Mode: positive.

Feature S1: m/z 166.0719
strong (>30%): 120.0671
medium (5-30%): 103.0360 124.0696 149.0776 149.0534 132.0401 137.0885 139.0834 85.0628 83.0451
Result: Tentative composition C5H12NO5+. A better scan would help confirm this. Retention 9.0 min.

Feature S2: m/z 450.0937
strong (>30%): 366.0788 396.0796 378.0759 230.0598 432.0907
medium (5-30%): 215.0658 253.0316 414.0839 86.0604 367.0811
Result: Fragments with one fitting formula: 86.0604 C4H8NO+. Retention 2.2 min.

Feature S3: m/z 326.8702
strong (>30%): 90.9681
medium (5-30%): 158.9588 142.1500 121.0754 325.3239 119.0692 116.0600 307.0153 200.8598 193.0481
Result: Fragments with one fitting formula: 121.0754 C7H9N2+, 119.0692 C5H11O3+. Retention 9.9 min.

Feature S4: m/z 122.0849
strong (>30%): 105.0584 [C3H10N2P+]
medium (5-30%): 122.0857
weak (<5%): 106.0591
Result: Tentative composition C3H13N3P+. A better scan would help confirm this. Retention 9.2 min.

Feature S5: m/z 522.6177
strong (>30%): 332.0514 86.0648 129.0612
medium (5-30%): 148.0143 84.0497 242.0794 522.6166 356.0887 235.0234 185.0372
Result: No annotation. Retention 2.0 min.

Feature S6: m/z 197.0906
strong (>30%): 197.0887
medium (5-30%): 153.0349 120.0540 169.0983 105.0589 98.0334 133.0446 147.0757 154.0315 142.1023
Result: No annotation. Retention 7.3 min.

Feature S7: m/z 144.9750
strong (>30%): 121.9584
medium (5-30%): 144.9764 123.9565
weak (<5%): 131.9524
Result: Reads as inorganic or metal-containing ion. Retention 9.8 min.

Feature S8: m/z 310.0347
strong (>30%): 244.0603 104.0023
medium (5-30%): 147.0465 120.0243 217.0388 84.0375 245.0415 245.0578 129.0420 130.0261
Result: Likely calcium adduct ion: CaC8H13N3O6Na+. Retention 2.3 min.

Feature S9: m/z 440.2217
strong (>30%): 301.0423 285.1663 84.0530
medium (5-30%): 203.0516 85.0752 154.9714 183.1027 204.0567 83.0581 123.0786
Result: Fragments with one fitting formula: 85.0752 C4H9N2+. Retention 6.5 min.

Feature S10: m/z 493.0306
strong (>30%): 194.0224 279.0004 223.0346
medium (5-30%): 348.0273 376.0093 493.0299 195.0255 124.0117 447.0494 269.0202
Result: Tentative formulas, best first: C20H11F2N2O11+, score 0.17. Retention 3.1 min.

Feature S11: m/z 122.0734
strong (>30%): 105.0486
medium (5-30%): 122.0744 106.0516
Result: Tentative composition C5H13ClN+. A better scan would help confirm this. Retention 7.9 min.

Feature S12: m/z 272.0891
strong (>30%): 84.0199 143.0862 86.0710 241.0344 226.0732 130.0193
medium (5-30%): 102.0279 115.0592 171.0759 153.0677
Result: Fragments with one fitting formula: 143.0862 C11H11+. Retention 1.8 min.

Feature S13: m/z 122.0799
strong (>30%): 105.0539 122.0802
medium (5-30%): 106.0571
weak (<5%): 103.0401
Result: Neutral losses: NH3 to 105.0539. Fragments with one fitting formula: 105.0539 C4H9O3+. Retention 8.7 min.

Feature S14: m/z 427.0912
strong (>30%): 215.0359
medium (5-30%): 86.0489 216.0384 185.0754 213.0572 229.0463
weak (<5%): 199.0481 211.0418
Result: Tentative formulas, best first: C16H19N4O8S+, score 0.15. Retention 2.5 min.

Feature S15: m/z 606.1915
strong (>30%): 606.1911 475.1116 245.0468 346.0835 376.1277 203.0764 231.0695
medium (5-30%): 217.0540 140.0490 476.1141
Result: Unknown. Retention 1.7 min.

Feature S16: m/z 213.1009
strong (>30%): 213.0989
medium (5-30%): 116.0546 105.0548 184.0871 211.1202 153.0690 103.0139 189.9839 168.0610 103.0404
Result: Fragments with one fitting formula: 105.0548 C4H9O3+. Retention 1.6 min.

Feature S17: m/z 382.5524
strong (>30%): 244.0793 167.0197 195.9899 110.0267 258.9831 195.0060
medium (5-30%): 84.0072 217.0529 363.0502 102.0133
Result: Fragments with one fitting formula: 84.0072 C3H2NO2+. Retention 2.2 min.

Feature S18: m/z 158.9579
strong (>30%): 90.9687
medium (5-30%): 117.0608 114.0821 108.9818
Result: Reads as inorganic or metal-containing ion. Retention 9.9 min.

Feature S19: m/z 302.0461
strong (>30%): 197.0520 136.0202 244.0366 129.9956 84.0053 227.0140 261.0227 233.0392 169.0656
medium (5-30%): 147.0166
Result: Neutral losses: C2H5NO2 to 227.0140. Retention 2.2 min.

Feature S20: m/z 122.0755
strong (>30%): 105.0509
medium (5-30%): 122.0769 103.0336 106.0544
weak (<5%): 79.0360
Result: Tentative composition C3H12N3S+. A better scan would help confirm this. Retention 8.1 min.

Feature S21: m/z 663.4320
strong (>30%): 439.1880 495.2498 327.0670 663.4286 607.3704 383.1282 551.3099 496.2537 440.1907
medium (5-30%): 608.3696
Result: Neutral losses: C4H8 to 607.3704. Retention 9.5 min.

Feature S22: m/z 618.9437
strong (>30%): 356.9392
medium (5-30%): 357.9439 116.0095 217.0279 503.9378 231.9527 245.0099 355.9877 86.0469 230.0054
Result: Reads as inorganic or metal-containing ion. A better scan would help confirm this. Retention 3.0 min.

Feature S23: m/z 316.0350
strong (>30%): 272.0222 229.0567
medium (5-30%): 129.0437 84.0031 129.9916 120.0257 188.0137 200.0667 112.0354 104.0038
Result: Not annotated. Retention 2.3 min.

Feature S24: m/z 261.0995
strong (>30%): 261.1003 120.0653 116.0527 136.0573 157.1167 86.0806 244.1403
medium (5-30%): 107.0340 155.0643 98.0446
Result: Fragments with one fitting formula: 120.0653 C4H10NO3+. Retention 1.6 min.

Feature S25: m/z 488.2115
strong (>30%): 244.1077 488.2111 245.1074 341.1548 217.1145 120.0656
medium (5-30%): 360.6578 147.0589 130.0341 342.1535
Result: Neutral losses: C6H10O4 to 342.1535. Fragments with one fitting formula: 120.0656 C4H10NO3+. Retention 1.6 min.

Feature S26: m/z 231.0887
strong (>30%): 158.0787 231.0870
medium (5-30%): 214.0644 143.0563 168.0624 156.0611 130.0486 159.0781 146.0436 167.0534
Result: Tentative formulas, best first: C11H11N4O2+, score 0.68. Top candidate: [M+H]+ of C11H10N4O2. Retention 1.6 min.

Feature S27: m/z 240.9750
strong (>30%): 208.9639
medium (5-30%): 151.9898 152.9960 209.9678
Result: Reads as inorganic or metal-containing ion. A better scan would help confirm this. Retention 3.6 min.

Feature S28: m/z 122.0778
strong (>30%): 105.0520 [C5H7F2+]
medium (5-30%): 122.0784 [C5H10F2N+ precursor] 79.0374 106.0538 103.0408
Result: Tentative composition C5H10F2N+. A better scan would help confirm this. Retention 8.4 min.

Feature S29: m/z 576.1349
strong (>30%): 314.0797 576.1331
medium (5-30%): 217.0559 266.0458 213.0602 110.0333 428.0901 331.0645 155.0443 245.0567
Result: Fragments with one fitting formula: 155.0443 C6H7N2O3+, 110.0333 C4H4N3O+. Retention 2.1 min.

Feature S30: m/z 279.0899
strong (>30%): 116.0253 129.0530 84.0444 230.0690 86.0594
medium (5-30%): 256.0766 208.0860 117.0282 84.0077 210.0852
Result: Fragments with one fitting formula: 86.0594 C4H8NO+, 84.0444 C4H6NO+, 84.0077 C3H2NO2+. Retention 2.2 min.

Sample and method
Source given for the study: Homo sapiens
MS platform: maXis
Sample: material: culture supernatant; medium: tryptic soy broth; extract: SPE, 100% methanol elution; method: C18 reverse phase, positive ESI, maXis Impact HD; strain: Staphylococcus epidermidis NIHLM001; setting: aerobic
Dataset: HMP cultures full set
